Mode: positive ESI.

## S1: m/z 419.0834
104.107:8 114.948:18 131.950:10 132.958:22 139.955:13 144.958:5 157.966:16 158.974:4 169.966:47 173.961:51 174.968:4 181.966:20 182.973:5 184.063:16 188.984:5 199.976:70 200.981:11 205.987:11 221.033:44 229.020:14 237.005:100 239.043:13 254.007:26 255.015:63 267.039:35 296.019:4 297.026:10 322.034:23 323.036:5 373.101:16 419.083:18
Likely iron adduct ion: FeC12H27O12+. A better scan would help confirm this. Eluted at 78 s.

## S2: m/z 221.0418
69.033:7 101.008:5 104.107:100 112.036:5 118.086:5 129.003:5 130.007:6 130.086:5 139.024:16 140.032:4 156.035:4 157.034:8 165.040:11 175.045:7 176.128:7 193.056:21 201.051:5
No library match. No confident formula. Eluted at 79 s.

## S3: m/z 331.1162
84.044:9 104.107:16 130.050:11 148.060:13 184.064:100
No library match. Candidate ion formulas, none certain: C12H20N4O5P+ (90% of fragment height). Small ions: 130.050 C5H8NO3+, 104.107 C5H14NO+, 84.044 C4H6NO+. Eluted at 80 s.

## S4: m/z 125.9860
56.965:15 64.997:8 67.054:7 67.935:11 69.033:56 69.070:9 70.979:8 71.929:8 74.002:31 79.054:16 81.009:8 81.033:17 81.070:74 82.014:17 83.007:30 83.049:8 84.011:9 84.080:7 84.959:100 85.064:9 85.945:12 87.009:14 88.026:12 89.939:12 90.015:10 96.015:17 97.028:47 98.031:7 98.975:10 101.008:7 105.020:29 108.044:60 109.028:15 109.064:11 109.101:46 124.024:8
Reads as inorganic or metal-containing ion. A better scan would help confirm this. Eluted at 80 s.

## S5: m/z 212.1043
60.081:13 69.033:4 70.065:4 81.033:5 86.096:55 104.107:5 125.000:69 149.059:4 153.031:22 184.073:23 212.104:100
[M]+ of C7H19NO4P, probably 2-[ethoxy(hydroxy)phosphoryl]oxyethyl-trimethylazanium, CCOP(=O)(O)OCC[N+](C)(C)C. Eluted at 80 s.
Possible structures for C7H19NO4P [M]+ (probability): 2-[ethoxy(hydroxy)phosphoryl]oxyethyl-trimethylazanium, CCOP(=O)(O)OCC[N+](C)(C)C: 78%; none of these: 22%
Peaks: 60.081: C3H10N+ protonated trimethylamine; 69.033: C4H5O+; 70.065: C4H8N+; 81.033: C5H5O+; 86.096: C5H12N+; 104.107: C5H14NO+ choline; 125.000: C2H6O4P+ (C5H13N lost); 153.031: C4H10O4P+ (C3H9N lost); 184.073: C5H15NO4P+ phosphocholine head group; 212.104: C7H19NO4P+ (precursor)

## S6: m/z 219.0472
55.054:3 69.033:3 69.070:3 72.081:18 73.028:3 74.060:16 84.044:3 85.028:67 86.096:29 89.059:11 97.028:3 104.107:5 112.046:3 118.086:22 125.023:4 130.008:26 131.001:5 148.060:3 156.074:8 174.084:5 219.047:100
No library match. No confident formula. Small ions: 89.059 C4H9O2+. Eluted at 80 s.

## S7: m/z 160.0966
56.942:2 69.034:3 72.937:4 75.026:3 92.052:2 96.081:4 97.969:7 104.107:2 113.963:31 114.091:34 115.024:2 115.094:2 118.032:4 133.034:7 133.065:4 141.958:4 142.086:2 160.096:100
Ion C7H14NO3+, likely [M+H]+ of C7H13NO3; structure open. Eluted at 81 s.

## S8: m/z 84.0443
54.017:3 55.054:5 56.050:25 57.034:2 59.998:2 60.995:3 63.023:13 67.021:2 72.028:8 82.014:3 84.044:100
Composition C4H6NO+; not identified further. Possibly formed in the source. Eluted at 81 s.

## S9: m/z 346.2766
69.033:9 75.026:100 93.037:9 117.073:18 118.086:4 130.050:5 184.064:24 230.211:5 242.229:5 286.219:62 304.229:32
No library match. Candidate ion formulas, none certain: C19H40NO2S+ (68% of fragment height). Mass differences fit C3H6 to 304.229. Small ions: 130.050 C5H8NO3+, 69.033 C4H5O+. Eluted at 81 s.

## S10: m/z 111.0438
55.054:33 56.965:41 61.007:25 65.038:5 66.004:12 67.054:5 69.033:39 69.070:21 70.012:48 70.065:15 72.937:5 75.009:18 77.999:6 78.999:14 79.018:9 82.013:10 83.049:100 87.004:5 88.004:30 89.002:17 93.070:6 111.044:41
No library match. No confident formula. Mass differences fit CO to 83.049, C2H2O to 69.033. Small ions: 83.049 C5H7O+, 79.018 C5H3O+, 69.033 C4H5O+, 67.054 C5H7+, 65.038 C5H5+, 55.054 C4H7+. Eluted at 81 s.

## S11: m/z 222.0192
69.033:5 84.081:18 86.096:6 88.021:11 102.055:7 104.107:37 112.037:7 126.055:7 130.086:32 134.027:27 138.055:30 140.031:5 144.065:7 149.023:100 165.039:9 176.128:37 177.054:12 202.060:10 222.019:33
Ion formula probably C5H13KNO4S+. Another ion of the same compound would help confirm this. Some main peaks are unassigned, so the spectrum may be mixed. Eluted at 82 s.

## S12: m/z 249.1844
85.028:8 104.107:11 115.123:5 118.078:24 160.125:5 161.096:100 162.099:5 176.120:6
Ion C16H25O2+, likely [M+H]+ of C16H24O2; structure open. Eluted at 82 s.
Peaks: 85.028: C4H5O2+; 118.078: C9H10+•; 161.096: C11H13O+ (C5H12O lost)

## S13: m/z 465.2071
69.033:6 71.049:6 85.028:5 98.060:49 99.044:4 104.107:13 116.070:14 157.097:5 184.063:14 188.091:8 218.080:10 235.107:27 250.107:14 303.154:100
Tentatively COC1=C(NC(CCC(N)=O)COC2OC(CO)C(O)C(O)C2O)CC(O)(CO)CC1=O or a related isomer (C19H32N2O11, [M+H]+). Eluted at 82 s.
Possible structures for C19H32N2O11 [M+H]+ (probability): COC1=C(NC(CCC(N)=O)COC2OC(CO)C(O)C(O)C2O)CC(O)(CO)CC1=O: 38%; COC1=C(NC(CCC(N)=O)COC2C(CO)OC(O)C(O)C2O)CC(O)(CO)CC1=O: 18%; COC1=C(NC(CO)CCC(N)=O)CC(CO)(OC2C(CO)OC(O)C(O)C2O)CC1=O: 3%; none of these: 41%
Peaks: 69.033: C4H5O+; 71.049: C4H7O+; 85.028: C4H5O2+; 98.060: C5H8NO+; 99.044: C5H7O2+; 104.107: C5H14NO+; 116.070: C5H10NO2+; 157.097: C7H13N2O2+; 184.063: C11H8N2O+•; 188.091: C8H14NO4+; 218.080: C12H12NO3+; 235.107: C12H15N2O3+; 250.107: C13H16NO4+; 303.154: C13H23N2O6+

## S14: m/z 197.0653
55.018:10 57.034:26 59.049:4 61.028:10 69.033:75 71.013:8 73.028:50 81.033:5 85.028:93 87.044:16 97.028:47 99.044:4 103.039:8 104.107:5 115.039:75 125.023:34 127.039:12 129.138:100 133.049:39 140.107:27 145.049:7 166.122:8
Likely Gluconic acid, O=C(O)C(O)C(O)C(O)C(O)CO or a close isomer (C6H12O7, [M+H]+). Likely class: Organooxygen compounds. Eluted at 82 s.
Possible structures for C6H12O7 [M+H]+ (probability): Gluconic acid, O=C(O)C(O)C(O)C(O)C(O)CO: 80%; none of these: 20%
Peaks: 55.018: C3H3O+; 57.034: C3H5O+; 59.049: C3H7O+; 61.028: C2H5O2+; 69.033: C4H5O+; 71.013: C3H3O2+; 73.028: C3H5O2+; 81.033: C5H5O+; 85.028: C4H5O2+; 87.044: C4H7O2+; 97.028: C5H5O2+; 99.044: C5H7O2+ (CH6O5 lost); 103.039: C4H7O3+ (C2H6O4 lost); 115.039: C5H7O3+ (CH6O4 lost); 125.023: C6H5O3+ (H8O4 lost); 133.049: C5H9O4+ (CH2O2 + H2O lost)

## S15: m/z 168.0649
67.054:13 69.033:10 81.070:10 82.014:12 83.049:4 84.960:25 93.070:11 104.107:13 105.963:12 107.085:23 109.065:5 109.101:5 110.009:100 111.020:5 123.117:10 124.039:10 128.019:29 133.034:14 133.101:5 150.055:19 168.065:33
Composition C8H10NO3+; not identified further. A better scan would help confirm this. Some main peaks are unassigned, so the spectrum may be mixed. Eluted at 82 s.

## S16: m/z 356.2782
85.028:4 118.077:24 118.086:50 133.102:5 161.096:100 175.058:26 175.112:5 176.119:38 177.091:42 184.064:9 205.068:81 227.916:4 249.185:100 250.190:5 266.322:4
Ion formula probably C20H38NO4+. A better scan would help confirm this. Eluted at 83 s.
Peaks: 85.028: C4H5O2+; 118.077: C9H10+•; 133.102: C10H13+; 161.096: C11H13O+; 175.112: C12H15O+; 176.119: C12H16O+•; 177.091: C11H13O2+

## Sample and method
The study covers: Aspergillaceae sp., Meruliaceae sp.
Mass spectrometer: Q Exactive Plus
Sample: method: reverse phase LC-MS/MS, Q Exactive Plus; material: surface swab of wetted wood coupon (microbial growth); extract: ethanol swab extract
Project: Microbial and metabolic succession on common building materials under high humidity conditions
Keywords: metabolomics, built environment, wood
Accession: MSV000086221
